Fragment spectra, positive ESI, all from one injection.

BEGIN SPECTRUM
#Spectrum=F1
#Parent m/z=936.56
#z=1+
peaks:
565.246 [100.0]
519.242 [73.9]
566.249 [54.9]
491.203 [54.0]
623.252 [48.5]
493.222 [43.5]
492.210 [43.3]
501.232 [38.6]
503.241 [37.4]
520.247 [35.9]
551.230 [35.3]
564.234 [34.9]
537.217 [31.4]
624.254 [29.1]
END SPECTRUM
Ion formula probably C55H75N4O9+. What was isolated is the M+1 isotope of that ion. (p = 0.64). Retention 564 s.

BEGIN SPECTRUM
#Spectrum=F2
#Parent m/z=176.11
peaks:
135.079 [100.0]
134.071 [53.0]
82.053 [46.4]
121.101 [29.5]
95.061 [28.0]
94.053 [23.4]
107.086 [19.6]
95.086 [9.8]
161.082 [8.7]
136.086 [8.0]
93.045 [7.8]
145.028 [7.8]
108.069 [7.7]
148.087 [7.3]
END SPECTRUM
Formula: undetermined. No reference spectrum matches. Retention 572 s.

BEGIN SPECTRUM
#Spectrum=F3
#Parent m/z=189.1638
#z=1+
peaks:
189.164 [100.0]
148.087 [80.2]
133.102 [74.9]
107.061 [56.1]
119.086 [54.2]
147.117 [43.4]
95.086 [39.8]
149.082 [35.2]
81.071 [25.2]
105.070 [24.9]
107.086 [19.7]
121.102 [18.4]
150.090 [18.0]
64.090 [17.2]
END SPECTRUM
Low-mass fragments fit 119.086 C9H11+, 107.086 C8H11+, 105.070 C8H9+, 95.086 C7H11+, 81.071 C6H9+. Formula: undetermined. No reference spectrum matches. Retention 570 s.

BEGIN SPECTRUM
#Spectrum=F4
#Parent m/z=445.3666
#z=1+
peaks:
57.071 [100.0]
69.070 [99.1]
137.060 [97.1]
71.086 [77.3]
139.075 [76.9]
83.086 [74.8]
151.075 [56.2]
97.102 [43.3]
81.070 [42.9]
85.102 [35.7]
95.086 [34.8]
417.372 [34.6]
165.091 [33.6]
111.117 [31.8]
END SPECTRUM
Low-mass fragments fit 111.117 C8H15+, 97.102 C7H13+, 95.086 C7H11+, 85.102 C6H13+, 83.086 C6H11+, 81.070 C6H9+, 71.086 C5H11+, 69.070 C5H9+, 57.071 C4H9+. Formula: undetermined. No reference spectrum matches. Retention 574 s.

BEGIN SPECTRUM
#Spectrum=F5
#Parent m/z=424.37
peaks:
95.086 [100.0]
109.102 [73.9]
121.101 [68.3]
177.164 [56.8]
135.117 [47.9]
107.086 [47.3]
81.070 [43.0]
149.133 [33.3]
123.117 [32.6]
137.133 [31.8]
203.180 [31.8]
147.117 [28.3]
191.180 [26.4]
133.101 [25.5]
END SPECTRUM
Low-mass fragments fit 137.133 C10H17+, 109.102 C8H13+, 107.086 C8H11+, 95.086 C7H11+, 81.070 C6H9+. Formula: undetermined. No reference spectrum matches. Retention 566 s.

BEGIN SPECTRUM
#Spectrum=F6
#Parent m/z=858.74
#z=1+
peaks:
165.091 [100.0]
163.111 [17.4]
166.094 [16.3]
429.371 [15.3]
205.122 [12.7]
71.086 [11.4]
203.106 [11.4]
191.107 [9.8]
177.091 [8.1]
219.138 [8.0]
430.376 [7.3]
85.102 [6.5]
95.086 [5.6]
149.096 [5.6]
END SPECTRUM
Low-mass fragments fit 95.086 C7H11+, 85.102 C6H13+, 71.086 C5H11+. Formula: undetermined. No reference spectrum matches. Retention 574 s.

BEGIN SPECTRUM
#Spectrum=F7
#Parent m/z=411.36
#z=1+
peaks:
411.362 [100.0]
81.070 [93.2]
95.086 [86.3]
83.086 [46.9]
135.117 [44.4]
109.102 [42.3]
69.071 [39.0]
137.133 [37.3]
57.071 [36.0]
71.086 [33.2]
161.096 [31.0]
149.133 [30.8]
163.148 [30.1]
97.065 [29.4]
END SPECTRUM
Low-mass fragments fit 163.148 C12H19+, 137.133 C10H17+, 109.102 C8H13+, 95.086 C7H11+, 83.086 C6H11+, 81.070 C6H9+, 71.086 C5H11+, 69.071 C5H9+, 57.071 C4H9+. Formula: undetermined. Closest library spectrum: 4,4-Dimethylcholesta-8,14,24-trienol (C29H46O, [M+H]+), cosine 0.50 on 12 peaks; too weak to name it. Retention 579 s.

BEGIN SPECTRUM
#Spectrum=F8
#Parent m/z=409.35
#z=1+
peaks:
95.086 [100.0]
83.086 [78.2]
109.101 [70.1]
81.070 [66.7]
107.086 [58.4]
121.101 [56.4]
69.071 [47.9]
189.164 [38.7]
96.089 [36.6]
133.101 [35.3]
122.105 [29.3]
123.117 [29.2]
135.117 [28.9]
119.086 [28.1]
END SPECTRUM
Low-mass fragments fit 119.086 C9H11+, 109.101 C8H13+, 107.086 C8H11+, 95.086 C7H11+, 83.086 C6H11+, 81.070 C6H9+, 69.071 C5H9+. Formula: undetermined. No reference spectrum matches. Retention 568 s.

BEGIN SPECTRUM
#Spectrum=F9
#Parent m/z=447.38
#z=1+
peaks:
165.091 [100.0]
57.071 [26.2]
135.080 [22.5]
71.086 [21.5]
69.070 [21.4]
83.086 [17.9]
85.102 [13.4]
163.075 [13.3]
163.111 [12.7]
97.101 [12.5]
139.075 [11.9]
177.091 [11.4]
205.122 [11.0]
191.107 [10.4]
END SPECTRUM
Low-mass fragments fit 97.101 C7H13+, 85.102 C6H13+, 83.086 C6H11+, 71.086 C5H11+, 69.070 C5H9+, 57.071 C4H9+. Formula: undetermined. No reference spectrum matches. Retention 573 s.

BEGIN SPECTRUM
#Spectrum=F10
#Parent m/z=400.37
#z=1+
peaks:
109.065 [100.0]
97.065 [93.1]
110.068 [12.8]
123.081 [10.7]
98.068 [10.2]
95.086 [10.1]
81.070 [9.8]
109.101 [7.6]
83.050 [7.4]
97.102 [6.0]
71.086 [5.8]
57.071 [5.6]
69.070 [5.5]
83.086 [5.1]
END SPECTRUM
Low-mass fragments fit 109.101 C8H13+, 97.102 C7H13+, 95.086 C7H11+, 83.086 C6H11+, 81.070 C6H9+, 71.086 C5H11+, 69.070 C5H9+, 57.071 C4H9+. Formula: undetermined. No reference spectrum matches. Retention 578 s.

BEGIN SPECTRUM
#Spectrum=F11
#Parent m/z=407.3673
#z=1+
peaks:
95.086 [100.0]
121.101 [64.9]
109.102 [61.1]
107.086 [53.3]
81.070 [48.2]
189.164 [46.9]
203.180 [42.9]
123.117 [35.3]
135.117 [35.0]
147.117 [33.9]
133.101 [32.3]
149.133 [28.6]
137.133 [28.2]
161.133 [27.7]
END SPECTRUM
Low-mass fragments fit 137.133 C10H17+, 109.102 C8H13+, 107.086 C8H11+, 95.086 C7H11+, 81.070 C6H9+. Formula: undetermined. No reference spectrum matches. Retention 571 s.

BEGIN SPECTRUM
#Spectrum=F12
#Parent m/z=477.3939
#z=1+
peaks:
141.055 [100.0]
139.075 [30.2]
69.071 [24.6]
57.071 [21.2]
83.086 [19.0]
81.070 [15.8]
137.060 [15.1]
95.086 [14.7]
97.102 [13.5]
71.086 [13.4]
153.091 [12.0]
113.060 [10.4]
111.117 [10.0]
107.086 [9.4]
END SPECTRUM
Low-mass fragments fit 111.117 C8H15+, 107.086 C8H11+, 97.102 C7H13+, 95.086 C7H11+, 83.086 C6H11+, 81.070 C6H9+, 71.086 C5H11+, 69.071 C5H9+, 57.071 C4H9+. Formula: undetermined. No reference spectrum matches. Retention 576 s.

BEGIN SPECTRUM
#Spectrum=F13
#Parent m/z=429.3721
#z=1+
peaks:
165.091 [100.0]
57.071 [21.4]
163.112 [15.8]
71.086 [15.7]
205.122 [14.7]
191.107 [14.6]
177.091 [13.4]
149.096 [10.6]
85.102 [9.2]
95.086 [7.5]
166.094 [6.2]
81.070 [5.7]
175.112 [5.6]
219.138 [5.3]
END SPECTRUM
Low-mass fragments fit 95.086 C7H11+, 85.102 C6H13+, 81.070 C6H9+, 71.086 C5H11+, 57.071 C4H9+. Formula: undetermined. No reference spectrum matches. Retention 574 s.

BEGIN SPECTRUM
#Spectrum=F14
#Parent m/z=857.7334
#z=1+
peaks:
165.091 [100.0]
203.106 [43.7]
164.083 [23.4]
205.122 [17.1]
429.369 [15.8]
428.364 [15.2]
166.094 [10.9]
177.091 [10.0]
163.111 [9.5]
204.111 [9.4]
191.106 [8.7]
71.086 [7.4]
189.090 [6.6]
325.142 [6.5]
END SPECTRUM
Low-mass fragments fit 71.086 C5H11+. Formula: undetermined. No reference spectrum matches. Retention 573 s.

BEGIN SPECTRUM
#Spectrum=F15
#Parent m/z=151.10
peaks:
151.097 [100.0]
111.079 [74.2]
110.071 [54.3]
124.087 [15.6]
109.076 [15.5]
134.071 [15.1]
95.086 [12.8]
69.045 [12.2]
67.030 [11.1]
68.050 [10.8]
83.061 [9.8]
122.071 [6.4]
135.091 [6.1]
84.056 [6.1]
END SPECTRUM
Low-mass fragments fit 109.076 C6H9N2+, 95.086 C7H11+, 83.061 C4H7N2+, 69.045 C3H5N2+, 68.050 C4H6N+, 67.030 C3H3N2+. Formula: undetermined. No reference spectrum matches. Retention 573 s.

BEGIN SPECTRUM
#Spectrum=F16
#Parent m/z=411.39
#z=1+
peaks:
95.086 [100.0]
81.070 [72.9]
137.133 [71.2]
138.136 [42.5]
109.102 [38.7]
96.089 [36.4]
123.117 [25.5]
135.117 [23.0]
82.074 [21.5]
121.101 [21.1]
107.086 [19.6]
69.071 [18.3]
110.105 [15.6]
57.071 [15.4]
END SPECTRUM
Ion formula probably C30H49+. What was isolated is the M+2 isotope of that ion. (p = 0.71). Retention 572 s.

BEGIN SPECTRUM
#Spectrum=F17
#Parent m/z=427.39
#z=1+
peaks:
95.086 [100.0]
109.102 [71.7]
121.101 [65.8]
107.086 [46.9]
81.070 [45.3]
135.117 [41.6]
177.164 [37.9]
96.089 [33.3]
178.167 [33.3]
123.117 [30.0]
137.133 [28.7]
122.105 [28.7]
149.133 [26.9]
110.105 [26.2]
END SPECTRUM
Low-mass fragments fit 137.133 C10H17+, 109.102 C8H13+, 107.086 C8H11+, 95.086 C7H11+, 81.070 C6H9+. Formula: undetermined. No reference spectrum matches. Retention 566 s.

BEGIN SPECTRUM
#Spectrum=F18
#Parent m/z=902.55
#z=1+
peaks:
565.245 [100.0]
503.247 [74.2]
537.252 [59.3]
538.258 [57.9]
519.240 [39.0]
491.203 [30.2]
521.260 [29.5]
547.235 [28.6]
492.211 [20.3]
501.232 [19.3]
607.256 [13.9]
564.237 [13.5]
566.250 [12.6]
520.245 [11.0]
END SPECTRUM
Ion formula probably C55H73N4O7+. What was isolated is the M+1 isotope of that ion. (p = 0.56). Retention 562 s.

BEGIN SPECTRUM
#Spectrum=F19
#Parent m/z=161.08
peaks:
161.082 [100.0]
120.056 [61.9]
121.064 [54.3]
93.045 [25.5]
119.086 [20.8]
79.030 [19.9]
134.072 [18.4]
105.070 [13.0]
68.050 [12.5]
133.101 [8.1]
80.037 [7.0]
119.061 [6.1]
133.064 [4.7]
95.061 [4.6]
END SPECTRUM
Low-mass fragments fit 95.061 C5H7N2+, 68.050 C4H6N+. Formula: undetermined. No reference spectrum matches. Retention 566 s.

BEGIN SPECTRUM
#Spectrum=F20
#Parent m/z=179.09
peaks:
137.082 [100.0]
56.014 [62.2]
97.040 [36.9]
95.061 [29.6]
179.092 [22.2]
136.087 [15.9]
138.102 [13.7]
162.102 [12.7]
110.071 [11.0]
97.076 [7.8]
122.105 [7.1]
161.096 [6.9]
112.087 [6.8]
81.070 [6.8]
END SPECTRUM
Low-mass fragments fit 97.076 C5H9N2+, 97.040 C4H5N2O+, 95.061 C5H7N2+, 81.070 C6H9+, 56.014 C2H2NO+. Formula: undetermined. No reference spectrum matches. Retention 574 s.

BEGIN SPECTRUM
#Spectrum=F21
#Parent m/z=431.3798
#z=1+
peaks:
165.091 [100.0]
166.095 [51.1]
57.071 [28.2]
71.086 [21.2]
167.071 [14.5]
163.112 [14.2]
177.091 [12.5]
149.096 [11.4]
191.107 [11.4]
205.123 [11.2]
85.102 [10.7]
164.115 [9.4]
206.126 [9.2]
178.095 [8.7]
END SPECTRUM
Low-mass fragments fit 85.102 C6H13+, 71.086 C5H11+, 57.071 C4H9+. Formula: undetermined. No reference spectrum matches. Retention 570 s.

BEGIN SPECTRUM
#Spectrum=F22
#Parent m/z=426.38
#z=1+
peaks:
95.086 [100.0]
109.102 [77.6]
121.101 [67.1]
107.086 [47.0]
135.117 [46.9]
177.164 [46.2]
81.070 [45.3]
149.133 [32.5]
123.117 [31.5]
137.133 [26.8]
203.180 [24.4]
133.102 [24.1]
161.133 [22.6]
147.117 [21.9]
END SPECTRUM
Low-mass fragments fit 137.133 C10H17+, 109.102 C8H13+, 107.086 C8H11+, 95.086 C7H11+, 81.070 C6H9+. Formula: undetermined. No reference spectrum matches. Retention 571 s.

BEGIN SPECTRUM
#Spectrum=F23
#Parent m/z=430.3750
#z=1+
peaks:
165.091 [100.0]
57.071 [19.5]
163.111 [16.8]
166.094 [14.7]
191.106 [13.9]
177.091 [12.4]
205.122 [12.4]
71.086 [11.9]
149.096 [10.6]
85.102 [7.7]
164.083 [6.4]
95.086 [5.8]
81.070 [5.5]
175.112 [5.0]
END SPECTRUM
Low-mass fragments fit 95.086 C7H11+, 85.102 C6H13+, 81.070 C6H9+, 71.086 C5H11+, 57.071 C4H9+. Formula: undetermined. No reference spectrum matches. Retention 575 s.

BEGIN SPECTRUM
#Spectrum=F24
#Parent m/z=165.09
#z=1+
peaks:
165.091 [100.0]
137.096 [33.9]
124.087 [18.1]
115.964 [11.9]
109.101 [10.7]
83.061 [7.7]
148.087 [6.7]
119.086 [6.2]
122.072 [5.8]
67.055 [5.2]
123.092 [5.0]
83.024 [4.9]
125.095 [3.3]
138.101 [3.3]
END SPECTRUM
Low-mass fragments fit 148.087 C8H10N3+, 123.092 C7H11N2+, 119.086 C9H11+, 109.101 C8H13+, 67.055 C5H7+. Formula: undetermined. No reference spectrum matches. Retention 576 s.

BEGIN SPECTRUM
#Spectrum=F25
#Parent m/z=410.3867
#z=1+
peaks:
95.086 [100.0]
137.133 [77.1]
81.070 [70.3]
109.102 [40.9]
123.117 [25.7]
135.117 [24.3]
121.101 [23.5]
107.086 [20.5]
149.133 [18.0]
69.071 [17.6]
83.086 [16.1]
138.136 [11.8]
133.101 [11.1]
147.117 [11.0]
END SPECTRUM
C30H49+; most likely C30H50O as [M+H-H2O]+. No structure assigned. What was isolated is the M+1 isotope of that ion. (p = 0.78). Retention 571 s.

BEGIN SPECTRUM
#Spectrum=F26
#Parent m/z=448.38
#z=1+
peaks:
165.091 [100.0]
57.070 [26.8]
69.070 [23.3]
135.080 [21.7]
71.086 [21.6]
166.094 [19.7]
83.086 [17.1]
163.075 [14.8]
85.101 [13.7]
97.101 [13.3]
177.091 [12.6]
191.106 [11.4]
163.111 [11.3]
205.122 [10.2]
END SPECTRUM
Low-mass fragments fit 97.101 C7H13+, 85.101 C6H13+, 83.086 C6H11+, 71.086 C5H11+, 69.070 C5H9+, 57.070 C4H9+. Formula: undetermined. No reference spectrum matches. Retention 575 s.

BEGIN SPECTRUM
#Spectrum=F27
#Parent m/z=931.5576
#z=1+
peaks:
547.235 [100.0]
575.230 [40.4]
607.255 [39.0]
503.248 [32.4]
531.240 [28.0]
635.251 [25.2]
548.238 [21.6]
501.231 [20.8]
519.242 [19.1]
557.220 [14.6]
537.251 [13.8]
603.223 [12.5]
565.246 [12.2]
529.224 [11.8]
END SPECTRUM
Formula: undetermined. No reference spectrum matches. Retention 562 s.

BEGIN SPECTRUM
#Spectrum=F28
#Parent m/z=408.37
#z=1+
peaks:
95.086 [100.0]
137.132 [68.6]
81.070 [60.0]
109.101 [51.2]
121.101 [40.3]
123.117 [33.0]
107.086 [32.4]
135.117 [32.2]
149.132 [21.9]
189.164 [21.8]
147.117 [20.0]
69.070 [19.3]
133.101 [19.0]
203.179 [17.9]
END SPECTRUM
Ion formula probably C30H47+. What was isolated is the M+1 isotope of that ion. (p = 0.65). Retention 572 s.

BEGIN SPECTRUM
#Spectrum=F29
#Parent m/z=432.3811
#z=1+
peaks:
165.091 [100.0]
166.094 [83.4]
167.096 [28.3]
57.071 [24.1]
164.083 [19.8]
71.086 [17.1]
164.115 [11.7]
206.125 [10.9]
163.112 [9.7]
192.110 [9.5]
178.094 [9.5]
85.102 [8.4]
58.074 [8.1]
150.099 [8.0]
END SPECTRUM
Low-mass fragments fit 85.102 C6H13+, 71.086 C5H11+, 57.071 C4H9+. Formula: undetermined. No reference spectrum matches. Retention 573 s.

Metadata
Organism or sample type: Euphorbiaceae
Acquired on: Q-Exactive Plus
Study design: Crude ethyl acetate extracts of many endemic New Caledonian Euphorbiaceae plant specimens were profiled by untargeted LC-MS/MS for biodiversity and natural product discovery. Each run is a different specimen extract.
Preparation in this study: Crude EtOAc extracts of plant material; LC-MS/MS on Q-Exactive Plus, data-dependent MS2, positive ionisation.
Material: plant crude extract
Setting: New Caledonia
Extract: ethyl acetate
Method: Q-Exactive Plus, ddMS2, positive mode
Title: New Caledonian Euphorbiaceae part2
